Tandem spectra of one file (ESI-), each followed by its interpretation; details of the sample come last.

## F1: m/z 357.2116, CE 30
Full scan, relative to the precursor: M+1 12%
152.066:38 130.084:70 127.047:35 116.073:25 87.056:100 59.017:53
Low-mass fragments fit 116.073 C5H10NO2-, 87.056 C3H7N2O-. tR 4.1 min.

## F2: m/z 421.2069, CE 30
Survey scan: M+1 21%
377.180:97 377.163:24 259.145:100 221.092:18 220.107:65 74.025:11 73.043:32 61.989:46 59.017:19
Low-mass fragments fit 74.025 C2H4NO2-. Candidate ion formulas, none certain: C20H29N4O6-, score 0.10. tR 4.1 min.

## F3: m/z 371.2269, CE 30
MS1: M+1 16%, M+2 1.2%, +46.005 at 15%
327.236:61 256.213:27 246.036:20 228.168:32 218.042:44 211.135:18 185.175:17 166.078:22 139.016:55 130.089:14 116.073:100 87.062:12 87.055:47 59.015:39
Losses from the precursor: CO2 to 327.236. Low-mass fragments fit 130.089 C6H12NO2-, 116.073 C5H10NO2-, 87.055 C3H7N2O-, 59.015 C2H3O2-. tR 4.1 min.

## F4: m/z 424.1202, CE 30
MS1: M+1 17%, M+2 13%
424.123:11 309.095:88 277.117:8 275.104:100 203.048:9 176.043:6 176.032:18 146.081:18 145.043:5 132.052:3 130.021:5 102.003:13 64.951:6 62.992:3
Low-mass fragments fit 146.081 C6H12NO3-. Candidate ion formulas, none certain: C15H26N3O7S2-, score 0.22; C18H22N3O7S-, score 0.17. tR 4.1 min.

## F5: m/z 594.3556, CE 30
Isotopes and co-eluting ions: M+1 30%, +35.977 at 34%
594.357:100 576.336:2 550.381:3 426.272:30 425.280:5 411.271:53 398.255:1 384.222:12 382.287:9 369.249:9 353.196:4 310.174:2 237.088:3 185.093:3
Candidate ion formulas, none certain: C32H53NO7P-, score 0.61. If right, neutral C32H54NO7P, [M-H]-. Under C32H53NO7P-: assigned ions: 237.088 C9H18O5P-, 185.093 C6H18O4P-. tR 4.1 min.

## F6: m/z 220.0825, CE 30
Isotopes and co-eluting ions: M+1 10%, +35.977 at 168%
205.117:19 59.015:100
Likely formula C8H15NO6 ([M-H]-, ion C8H14NO6-). Class: Organooxygen compounds. This scan alone may not settle the call. (p = 0.89). tR 4.1 min.
Assigned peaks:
59.015: C2H3O2- (loss of C6H11NO4)
Chance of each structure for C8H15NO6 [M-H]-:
N-Acetyl-D-Mannosamine, CC(=O)NC(C=O)C(O)C(O)C(O)CO (5%)
N-acetylglucosamine, CC(=O)NC1C(O)OC(CO)C(O)C1O (5%)
other (90%)

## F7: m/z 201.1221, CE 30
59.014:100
Tentative composition C9H17N2O3-. This scan alone may not settle the call. (p = 0.84) The spectrum may be mixed. tR 4.1 min.
Assigned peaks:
59.014: C2H3O2- (loss of C7H14N2O)

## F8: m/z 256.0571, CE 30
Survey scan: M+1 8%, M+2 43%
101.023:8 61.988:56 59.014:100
Tentative composition C8H15ClNO6-. (p = 0.55). tR 4.1 min.
Assigned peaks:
101.023: C4H5O3- (loss of C4H10ClNO3)
59.014: C2H3O2- (loss of C6H12ClNO4)

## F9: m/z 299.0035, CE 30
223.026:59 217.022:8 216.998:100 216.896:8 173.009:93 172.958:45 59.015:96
Candidate ion formulas, none certain: C11H7O10-, score 0.79. If right, neutral C11H8O10, [M-H]-. Under C11H7O10-: peaks explained: 216.998 C7H5O8-, 172.958 CHO10-. tR 4.1 min.

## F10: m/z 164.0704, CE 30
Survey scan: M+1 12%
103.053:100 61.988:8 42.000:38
Composition C9H10NO2-; not identified further. This scan alone may not settle the call. Much of the strong signal is not assigned to this ion. tR 4.2 min.

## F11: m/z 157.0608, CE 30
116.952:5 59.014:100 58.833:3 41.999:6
Likely formula C6H10N2O3 ([M-H]-, ion C6H9N2O3-). (p = 0.83) The spectrum may be mixed. tR 4.2 min.
Assigned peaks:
59.014: C2H3O2- (loss of C4H6N2O)
41.999: CNO- (loss of C5H9NO2)

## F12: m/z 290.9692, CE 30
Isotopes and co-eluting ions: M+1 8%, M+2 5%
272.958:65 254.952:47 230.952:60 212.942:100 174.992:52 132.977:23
Reads as inorganic or metal-containing ion. (p = 0.80). tR 4.2 min.

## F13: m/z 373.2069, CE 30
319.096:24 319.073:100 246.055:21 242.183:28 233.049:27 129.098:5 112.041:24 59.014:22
Tentative composition C16H29N4O6-. This scan alone may not settle the call. Much of the strong signal is not assigned to this ion. The spectrum may be mixed. tR 4.2 min.

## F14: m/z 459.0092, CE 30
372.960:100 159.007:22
Reads as inorganic or metal-containing ion. (p = 0.80) The spectrum may be mixed. tR 4.2 min.

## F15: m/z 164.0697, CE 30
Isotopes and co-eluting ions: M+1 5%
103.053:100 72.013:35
Composition C9H10NO2-; not identified further. This scan alone may not settle the call. Much of the strong signal is not assigned to this ion. tR 4.2 min.

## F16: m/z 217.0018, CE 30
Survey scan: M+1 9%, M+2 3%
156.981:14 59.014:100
Losses from the precursor: C2H4O2 to 156.981. Low-mass fragments fit 59.014 C2H3O2-. Candidate ion formulas, none certain: C4H11O6P2-, score 0.30; C5H5N4O4S-, score 0.11. tR 4.2 min.

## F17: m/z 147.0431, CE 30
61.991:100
Tentative composition C9H7O2-. This scan alone may not settle the call. Much of the strong signal is not assigned to this ion. The spectrum may be mixed. tR 4.2 min.

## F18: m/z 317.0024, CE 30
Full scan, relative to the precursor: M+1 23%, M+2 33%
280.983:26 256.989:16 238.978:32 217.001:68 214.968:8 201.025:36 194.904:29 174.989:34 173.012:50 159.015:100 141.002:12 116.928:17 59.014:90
Losses from the precursor: 2 H2O to 280.983. Low-mass fragments fit 59.014 C2H3O2-. tR 4.2 min.

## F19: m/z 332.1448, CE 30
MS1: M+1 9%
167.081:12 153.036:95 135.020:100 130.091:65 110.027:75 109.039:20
Tentative composition C17H19FN3O3-. This scan alone may not settle the call. (p = 0.77). tR 4.2 min.
Assigned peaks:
167.081: C8H11N2O2- (loss of C9H8FNO)
110.027: C2H5FNO3-
109.039: C5H5N2O-

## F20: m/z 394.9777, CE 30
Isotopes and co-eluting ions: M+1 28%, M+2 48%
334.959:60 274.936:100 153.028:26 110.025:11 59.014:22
Reads as inorganic or metal-containing ion. This scan alone may not settle the call. (p = 0.78). tR 4.2 min.

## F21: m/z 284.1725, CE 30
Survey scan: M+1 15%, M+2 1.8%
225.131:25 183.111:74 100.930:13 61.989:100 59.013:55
Low-mass fragments fit 59.013 C2H3O2-. tR 4.2 min.

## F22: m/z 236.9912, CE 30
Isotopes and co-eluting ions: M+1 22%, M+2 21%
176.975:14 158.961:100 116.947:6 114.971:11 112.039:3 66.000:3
Reads as inorganic or metal-containing ion. (p = 0.80). tR 4.2 min.

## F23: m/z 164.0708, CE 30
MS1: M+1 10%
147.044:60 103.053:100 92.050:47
Likely formula C9H11NO2 ([M-H]-, ion C9H10NO2-). (p = 0.83). tR 4.2 min.
Assigned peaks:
147.044: C9H7O2- (loss of NH3)
92.050: C6H6N- (loss of C3H4O2)
Chance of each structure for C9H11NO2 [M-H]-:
Phenylalanine, NC(Cc1ccccc1)C(=O)O (42%)
other (58%)

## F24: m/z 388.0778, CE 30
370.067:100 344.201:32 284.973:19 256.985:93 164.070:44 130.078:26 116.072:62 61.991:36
Losses from the precursor: H2O to 370.067. Low-mass fragments fit 116.072 C5H10NO2-. The spectrum may be mixed. tR 4.3 min.

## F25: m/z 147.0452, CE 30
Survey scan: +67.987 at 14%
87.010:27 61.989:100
Tentative composition C9H7O2-. This scan alone may not settle the call. Much of the strong signal is not assigned to this ion. tR 4.3 min.

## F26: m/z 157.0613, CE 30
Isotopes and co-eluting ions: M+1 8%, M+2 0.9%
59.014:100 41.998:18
Likely formula C6H10N2O3 ([M-H]-, ion C6H9N2O3-). (p = 0.83). tR 4.3 min.
Assigned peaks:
59.014: C2H3O2- (loss of C4H6N2O)
41.998: CNO- (loss of C5H9NO2)

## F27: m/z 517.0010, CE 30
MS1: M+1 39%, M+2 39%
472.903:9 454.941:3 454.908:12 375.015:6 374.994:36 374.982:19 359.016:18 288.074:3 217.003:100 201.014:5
Reads as metal adduct ion. (p = 0.51). tR 4.3 min.

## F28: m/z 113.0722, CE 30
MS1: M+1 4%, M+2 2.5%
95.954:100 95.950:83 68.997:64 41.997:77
Tentative composition C5H9N2O-. Much of the strong signal is not assigned to this ion. tR 4.3 min.

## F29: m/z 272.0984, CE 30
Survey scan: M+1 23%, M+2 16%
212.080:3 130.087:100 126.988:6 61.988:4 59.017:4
Candidate ion formulas, none certain: C8H18NO9-, score 0.28. tR 4.3 min.

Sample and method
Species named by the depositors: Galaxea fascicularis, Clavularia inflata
Mass spectrometer: ABI Sciex 6600 TripleTOF
Method: HILIC, negative mode
Time: 72 h
Treatment: control (27 °C)
Material: whole coral holobiont
Run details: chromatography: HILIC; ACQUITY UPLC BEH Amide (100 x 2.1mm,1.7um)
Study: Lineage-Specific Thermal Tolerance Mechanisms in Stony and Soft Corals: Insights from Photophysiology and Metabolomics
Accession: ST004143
